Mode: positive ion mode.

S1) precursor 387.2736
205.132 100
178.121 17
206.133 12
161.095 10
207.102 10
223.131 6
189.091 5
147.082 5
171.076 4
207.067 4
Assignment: Best ion formula, uncertain: C20H36N4NaO2+. Eluted at 4.1 min.
Peaks: 205.132: C10H18N2NaO+ | 189.091: C12H13O2+ | 161.095: C11H13O+

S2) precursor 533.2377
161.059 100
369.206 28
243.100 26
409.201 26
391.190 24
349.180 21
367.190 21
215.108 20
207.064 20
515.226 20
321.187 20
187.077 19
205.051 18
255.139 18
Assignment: [M+H]+ of C28H36O10; a weak lead is Nomilinic acid, CC(=O)OC(CC(=O)O)C1(C)C(C(C)(C)O)CC(=O)C2(C)C1CCC1(C)C(c3ccoc3)OC(=O)C3OC312 or something close to it. Eluted at 4.3 min.
Possible structures for C28H36O10 [M+H]+ (probability): Nomilinic acid, CC(=O)OC(CC(=O)O)C1(C)C(C(C)(C)O)CC(=O)C2(C)C1CCC1(C)C(c3ccoc3)OC(=O)C3OC312 (0.45) | CC(=O)OC(C)(C)C1C(=O)CC2(C)C(CCC3(C)C(c4ccoc4)OC(=O)C4OC432)C1(C)C(O)CC(=O)O (0.06) | CC(=O)OC1CC2C(C)(C)OC(=O)CC(O)C2(C)C2C(O)CC3(C)C(c4ccoc4)OC(=O)C4OC43C12C (0.05) | other (0.44)
Peaks: 409.201: C25H29O5+ | 391.190: C25H27O4+ | 369.206: C23H29O4+ | 367.190: C23H27O4+ | 349.180: C23H25O3+ | 215.108: C14H15O2+ | 207.064: C11H11O4+ | 161.059: C10H9O2+

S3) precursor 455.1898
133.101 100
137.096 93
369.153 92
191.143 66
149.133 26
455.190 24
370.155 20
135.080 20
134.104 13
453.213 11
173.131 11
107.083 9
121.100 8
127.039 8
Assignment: Fragments with one fitting formula: 149.133 C11H17+, 133.101 C10H13+, 127.039 C6H7O3+. No formula scored well. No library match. Eluted at 4.3 min.

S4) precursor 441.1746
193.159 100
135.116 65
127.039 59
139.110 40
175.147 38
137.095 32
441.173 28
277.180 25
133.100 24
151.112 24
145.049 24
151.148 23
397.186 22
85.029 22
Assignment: C19H30NaO10+; most likely C19H30O10 as [M+Na]+. No structure assigned. A better scan would help confirm this. Eluted at 4.4 min.
Possible structures for C19H30O10 [M+Na]+ (probability): CC(C)C1=CC(OC2OC(COC(=O)CC(=O)O)C(O)C(O)C2O)C(C)(O)CC1 (0.12) | C=CC(C)(O)CCC=C(C)COC1OC(COC(=O)CC(=O)O)C(O)C(O)C1O (in silico) (0.04) | other (0.84)
Peaks: 441.173: precursor | 277.180: C17H25O3+ | 193.159: C13H21O+ | 175.147: C13H19+ | 151.148: C11H19+ | 151.112: C10H15O+ | 145.049: C6H9O4+ | 135.116: C10H15+ | 127.039: C6H7O3+ | 85.029: C4H5O2+

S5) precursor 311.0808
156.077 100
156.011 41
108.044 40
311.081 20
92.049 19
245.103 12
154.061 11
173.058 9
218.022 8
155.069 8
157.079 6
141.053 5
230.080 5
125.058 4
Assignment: Likely Sulfadimethoxine, COc1cc(NS(=O)(=O)c2ccc(N)cc2)nc(OC)n1 (C12H14N4O4S, [M+H]+). Class: Benzene and substituted derivatives. Eluted at 4.4 min.
Possible structures for C12H14N4O4S [M+H]+ (probability): Sulfadimethoxine, COc1cc(NS(=O)(=O)c2ccc(N)cc2)nc(OC)n1 (0.79) | sulphamoprine, COc1cc(OC)nc(NS(=O)(=O)c2ccc(N)cc2)n1 (0.09) | Sulfadoxine, COc1ncnc(NS(=O)(=O)c2ccc(N)cc2)c1OC (0.05) | other (0.07)
Peaks: 311.081: precursor | 245.103: C12H13N4O2+ (H2O2S lost) | 218.022: C6H8N3O4S+ (C6H7N lost) | 156.077: C6H10N3O2+ | 156.011: C6H6NO2S+ | 154.061: C6H8N3O2+ | 108.044: C6H6NO+ | 92.049: C6H6N+

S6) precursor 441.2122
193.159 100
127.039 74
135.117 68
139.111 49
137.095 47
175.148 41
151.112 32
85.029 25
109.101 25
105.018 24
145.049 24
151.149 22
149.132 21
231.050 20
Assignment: C22H33O9+; most likely C22H32O9 as [M+H]+. No structure assigned. Eluted at 4.4 min.
Peaks: 231.050: C9H11O7+ | 193.159: C13H21O+ | 175.148: C13H19+ | 151.149: C11H19+ | 151.112: C10H15O+ | 149.132: C11H17+ | 145.049: C6H9O4+ | 139.111: C9H15O+ | 137.095: C9H13O+ | 135.117: C10H15+ | 127.039: C6H7O3+ | 109.101: C8H13+ | 105.018: C3H5O4+ | 85.029: C4H5O2+

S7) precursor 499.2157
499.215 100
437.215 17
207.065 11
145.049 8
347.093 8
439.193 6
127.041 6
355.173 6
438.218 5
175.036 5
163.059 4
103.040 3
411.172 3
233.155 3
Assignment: Best ion formula, uncertain: C22H36NaO11+. Eluted at 4.4 min.
Possible structures for C22H36O11 [M+Na]+ (probability): CC(O)(CC(=O)O)CC(=O)OCC1OC(OC2CC3C(O)CC2(C)C3(C)C)C(O)C(O)C1O (0.21) | other (0.79)
Peaks: 499.215: precursor | 439.193: C20H32NaO9+ (C2H4O2 lost) | 437.215: C21H34NaO8+ (CH2O3 lost) | 355.173: C16H28NaO7+ | 207.065: C11H11O4+ | 175.036: C8H8NaO3+ | 163.059: C6H11O5+ | 145.049: C6H9O4+ | 103.040: C4H7O3+

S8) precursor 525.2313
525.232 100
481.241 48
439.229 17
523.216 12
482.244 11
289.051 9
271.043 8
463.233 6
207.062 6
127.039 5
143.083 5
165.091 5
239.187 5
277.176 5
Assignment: C24H38NaO11+; most likely C24H38O11 as [M+Na]+. No structure assigned. Eluted at 4.5 min.

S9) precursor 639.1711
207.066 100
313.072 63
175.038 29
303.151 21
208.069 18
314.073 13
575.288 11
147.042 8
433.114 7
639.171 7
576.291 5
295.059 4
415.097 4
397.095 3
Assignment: [M+H]+ of C32H30O14; a weak lead is COc1cc(C=CC(=O)OC2C(c3c(O)cc4oc(-c5ccc(O)cc5)cc(=O)c4c3O)OC(CO)C(O)C2O)cc(OC)c1O or something close to it. Class: Flavonoids. Eluted at 4.7 min.
Possible structures for C32H30O14 [M+H]+ (probability): COc1cc(C=CC(=O)OC2C(c3c(O)cc4oc(-c5ccc(O)cc5)cc(=O)c4c3O)OC(CO)C(O)C2O)cc(OC)c1O (0.35) | COc1cc(C=CC(=O)Oc2cc3oc(-c4ccc(O)cc4)cc(=O)c3c(O)c2C2OC(CO)C(O)C(O)C2O)cc(OC)c1O (0.04) | COc1cc(C=CC(=O)OCC2OC(c3c(O)cc4oc(-c5ccc(O)cc5)cc(=O)c4c3O)C(O)C(O)C2O)cc(OC)c1O (in silico) (0.03) | other (0.58)
Peaks: 639.171: precursor | 433.114: C21H21O10+ | 207.066: C11H11O4+ | 175.038: C10H7O3+

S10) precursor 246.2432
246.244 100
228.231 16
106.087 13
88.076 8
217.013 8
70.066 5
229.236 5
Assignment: The ion is C14H32NO2+. Eluted at 5.0 min.

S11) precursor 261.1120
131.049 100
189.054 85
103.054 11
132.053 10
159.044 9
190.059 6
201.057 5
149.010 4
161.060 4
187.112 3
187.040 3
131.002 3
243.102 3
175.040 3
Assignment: [M+H]+ of C15H16O4; a weak lead is Isomeranzin, COc1ccc2ccc(=O)oc2c1CC(=O)C(C)C or something close to it. Class: Coumarins and derivatives. Eluted at 5.3 min.
Possible structures (probability): Meranzin, COc1ccc2ccc(=O)oc2c1CC(O)C(C)(C)O as [M+H-H2O]+ (0.13) | Isomeranzin, COc1ccc2ccc(=O)oc2c1CC(=O)C(C)C as [M+H]+ (0.09) | Meranzin, COc1ccc2ccc(=O)oc2c1CC1OC1(C)C as [M+H]+ (0.08) | other (0.70)
Peaks: 189.054: C11H9O3+ (C4H8O lost) | 159.044: C10H7O2+ | 131.049: C9H7O+ | 103.054: C8H7+

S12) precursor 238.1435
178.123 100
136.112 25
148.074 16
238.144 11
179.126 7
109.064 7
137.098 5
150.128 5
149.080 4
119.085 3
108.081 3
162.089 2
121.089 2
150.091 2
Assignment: C13H20NO3+; most likely C13H19NO3 as [M+H]+. No structure assigned. Eluted at 5.4 min.
Peaks: 238.144: precursor | 178.123: C11H16NO+ (C2H4O2 lost) | 150.128: C10H16N+ (C3H4O3 lost) | 136.112: C9H14N+ | 109.064: C7H9O+

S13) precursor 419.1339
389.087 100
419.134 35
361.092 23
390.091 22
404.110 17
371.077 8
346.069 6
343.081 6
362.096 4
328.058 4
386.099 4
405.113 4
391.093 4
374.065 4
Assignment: [M+H]+ of C21H22O9; a weak lead is 7-Hydroxy-3,3',4',5,6,8-hexamethoxyflavone, COc1ccc(-c2oc3c(OC)c(O)c(OC)c(OC)c3c(=O)c2OC)cc1OC or something close to it. Class: Flavonoids. Eluted at 6.0 min.
Possible structures for C21H22O9 [M+H]+ (probability): COc1ccc(-c2oc3c(OC)c(OC)c(OC)c(O)c3c(=O)c2OC)cc1OC (0.30) | Natsudaidain, COc1ccc(-c2oc3c(OC)c(OC)c(OC)c(OC)c3c(=O)c2O)cc1OC (0.07) | 7-Hydroxy-3,3',4',5,6,8-hexamethoxyflavone, COc1ccc(-c2oc3c(OC)c(O)c(OC)c(OC)c3c(=O)c2OC)cc1OC (0.05) | Gardenin A, COc1cc(-c2cc(=O)c3c(O)c(OC)c(OC)c(OC)c3o2)cc(OC)c1OC (0.03) | other (0.55)
Peaks: 419.134: precursor | 404.110: C20H20O9+• | 389.087: C19H17O9+ (C2H6 lost) | 371.077: C19H15O8+ (C2H8O lost) | 361.092: C18H17O8+ (C3H6O lost) | 343.081: C18H15O7+ (C3H8O2 lost)

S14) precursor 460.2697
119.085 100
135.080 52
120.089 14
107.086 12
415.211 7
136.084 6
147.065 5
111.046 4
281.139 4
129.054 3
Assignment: Fragments with one fitting formula: 135.080 C9H11O+, 119.085 C9H11+, 107.086 C8H11+. No formula scored well. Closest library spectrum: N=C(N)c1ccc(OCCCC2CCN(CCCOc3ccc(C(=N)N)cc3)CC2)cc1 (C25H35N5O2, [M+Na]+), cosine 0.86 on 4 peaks; too weak to name it. Eluted at 6.3 min.

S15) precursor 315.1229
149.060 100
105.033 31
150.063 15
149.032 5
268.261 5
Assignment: [M+H]+ of C18H18O5; best candidate, uncertain: Diethylene glycol dibenzoate, O=C(OCCOCCOC(=O)c1ccccc1)c1ccccc1. Eluted at 6.5 min.
Possible structures for C18H18O5 [M+H]+ (probability): Diethylene glycol dibenzoate, O=C(OCCOCCOC(=O)c1ccccc1)c1ccccc1 (0.69) | other (0.31)
Peaks: 149.060: C9H9O2+ | 105.033: C7H5O+

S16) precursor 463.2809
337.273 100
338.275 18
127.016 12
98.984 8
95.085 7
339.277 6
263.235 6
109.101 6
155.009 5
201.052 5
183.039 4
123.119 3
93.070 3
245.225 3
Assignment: [M+H]+ of C23H43O7P; a weak lead is CCCCCC=CCC=CCCCCCCCC(=O)OCC(O)COP(=O)(O)OCC or something close to it. A better scan would help confirm this. Eluted at 7.4 min.
Possible structures for C23H43O7P [M+H]+ (probability): CCCCCC=CCC=CCCCCCCCC(=O)OCC(O)COP(=O)(O)OCC (0.62) | other (0.38)
Peaks: 337.273: C21H37O3+ | 201.052: C5H14O6P+ | 127.016: C2H8O4P+ | 109.101: C8H13+ | 98.984: H4O4P+ | 95.085: C7H11+

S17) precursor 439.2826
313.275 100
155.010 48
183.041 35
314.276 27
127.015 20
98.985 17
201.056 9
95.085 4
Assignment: [M+H]+ of C21H43O7P; a weak lead is CCCCCCCCCCCCCCCC(=O)OCC(O)COP(=O)(O)OCC or something close to it. Class: Glycerophospholipids. Eluted at 7.8 min.
Possible structures for C21H43O7P [M+H]+ (probability): CCCCCCCCCCCCCCCC(=O)OCC(O)COP(=O)(O)OCC (0.69) | CCCCCCCCCCCCCCCC(=O)OCC(O)COP(=O)(OC)OC (0.07) | other (0.24)
Peaks: 313.275: C19H37O3+ | 183.041: C5H12O5P+ | 155.010: C3H8O5P+ | 127.015: C2H8O4P+ | 98.985: H4O4P+ | 95.085: C7H11+

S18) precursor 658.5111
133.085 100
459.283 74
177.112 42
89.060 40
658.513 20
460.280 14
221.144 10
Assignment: Best ion formula, uncertain: C33H72NO11+. A better scan would help confirm this. Eluted at 8.1 min.

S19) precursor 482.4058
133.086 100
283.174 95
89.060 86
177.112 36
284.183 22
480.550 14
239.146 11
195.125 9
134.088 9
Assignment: C25H56NO7+; most likely C25H52O7 as [M+NH4]+. No structure assigned. Class: Organooxygen compounds. Eluted at 8.1 min.
Possible structures for C25H52O7 [M+NH4]+ (probability): CCCCCCCCCCCCCOCCOCCOCCOCCOCCOCCO (0.27) | CCCCCCCCCCCC(C)OCCOCCOCCOCCOCCOCCO (in silico) (0.08) | other (0.65)
Peaks: 283.174: C12H27O7+

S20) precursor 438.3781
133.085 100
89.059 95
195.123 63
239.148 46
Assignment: C23H52NO6+; most likely C23H48O6 as [M+NH4]+. No structure assigned. Class: Organooxygen compounds. A better scan would help confirm this. Eluted at 8.2 min.
Possible structures for C23H48O6 [M+NH4]+ (probability): CCCCCCCCCCCC(C)OCCOCCOCCOCCOCCO (in silico) (0.13) | 2-[2-[2-[2-(2-tridecoxyethoxy)ethoxy]ethoxy]ethoxy]ethanol, CCCCCCCCCCCCCOCCOCCOCCOCCOCCO (0.09) | other (0.78)
Peaks: 239.148: C10H23O6+ | 195.123: C8H19O5+

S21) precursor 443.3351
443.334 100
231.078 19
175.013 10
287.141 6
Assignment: Best ion formula, uncertain: C23H48NaO6+. Another ion of the same compound would help confirm this. Eluted at 8.2 min.

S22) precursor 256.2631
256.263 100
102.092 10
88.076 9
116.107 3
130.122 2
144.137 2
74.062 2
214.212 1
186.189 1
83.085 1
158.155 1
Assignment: Likely Palmitamide, CCCCCCCCCCCCCCCC(N)=O or a close isomer (C16H33NO, [M+H]+). Class: Fatty Acyls. Eluted at 8.3 min.
Possible structures for C16H33NO [M+H]+ (probability): Palmitamide, CCCCCCCCCCCCCCCC(N)=O (0.75) | other (0.25)
Peaks: 256.263: precursor | 130.122: C7H16NO+ | 116.107: C6H14NO+ | 102.092: C5H12NO+ | 88.076: C4H10NO+ | 83.085: C6H11+

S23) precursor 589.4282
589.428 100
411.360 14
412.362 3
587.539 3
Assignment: [M+Na]+ of C30H62O9; a weak lead is CCCCCCCCCCCCCCOCCOCCOCCOCCOCCOCCOCCOCCO or something close to it. Class: Organooxygen compounds. Another ion of the same compound would help confirm this. Eluted at 8.5 min.

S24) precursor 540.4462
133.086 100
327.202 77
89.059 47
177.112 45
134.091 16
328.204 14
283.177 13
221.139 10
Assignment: C28H62NO8+; most likely C28H58O8 as [M+NH4]+. No structure assigned. Class: Organooxygen compounds. Eluted at 8.5 min.
Possible structures for C28H58O8 [M+NH4]+ (probability): CCCCCCCCCCCCCCOCCOCCOCCOCCOCCOCCOCCO (0.51) | CCCCCCCCCCCCC(C)OCCOCCOCCOCCOCCOCCOCCO (in silico) (0.03) | other (0.46)
Peaks: 327.202: C14H31O8+

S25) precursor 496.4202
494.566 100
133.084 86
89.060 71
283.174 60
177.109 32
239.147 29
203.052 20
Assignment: Best ion formula, uncertain: C26H58NO7+. A better scan would help confirm this. Much of the strong signal is not assigned to this ion. Eluted at 8.5 min.

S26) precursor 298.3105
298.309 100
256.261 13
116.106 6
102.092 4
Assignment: The ion is C19H40NO+. A better scan would help confirm this. Eluted at 9.3 min.

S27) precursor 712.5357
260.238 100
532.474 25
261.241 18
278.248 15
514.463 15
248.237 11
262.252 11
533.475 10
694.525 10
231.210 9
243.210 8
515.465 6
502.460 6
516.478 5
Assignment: Tentatively the lipid HexCer 34:3;O3 (C40H73NO9, [M+H]+). Eluted at 9.6 min.
Peaks: 694.525: C40H72NO8+ (H2O lost) | 532.474: C34H62NO3+ | 516.478: C34H62NO2+ | 514.463: C34H60NO2+ | 278.248: C18H32NO+ | 262.252: C18H32N+ | 260.238: C18H30N+ | 248.237: C17H30N+ | 243.210: C18H27+ | 231.210: C17H27+

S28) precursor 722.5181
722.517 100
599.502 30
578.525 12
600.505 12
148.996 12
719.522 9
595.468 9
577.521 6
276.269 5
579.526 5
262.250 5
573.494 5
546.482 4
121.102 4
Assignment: Probably HexCer 33:2;O3, C39H73NO9, as [M+Na]+. Another ion of the same compound would help confirm this. Eluted at 9.7 min.
Peaks: 722.517: precursor | 599.502: C37H68NaO4+ | 577.521: C37H69O4+ | 276.269: C19H34N+ | 262.250: C16H33NNa+ | 121.102: C9H13+

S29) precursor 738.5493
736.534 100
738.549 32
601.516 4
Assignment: The ion is C40H77NNaO9+. Another ion of the same compound would help confirm this. Eluted at 9.9 min.

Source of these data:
Source given for the study: food metagenome
Mass spectrometer: maXis
Sample: method: C18 reverse phase UHPLC, ESI positive, Bruker maXis impact HD; food category: food_source_plant; setting: solid material, frozen; material: Grapefruit_raw; extract: ethanol-water (19:1)
Study: GFOP - Food - Beverage - Data set 1
MassIVE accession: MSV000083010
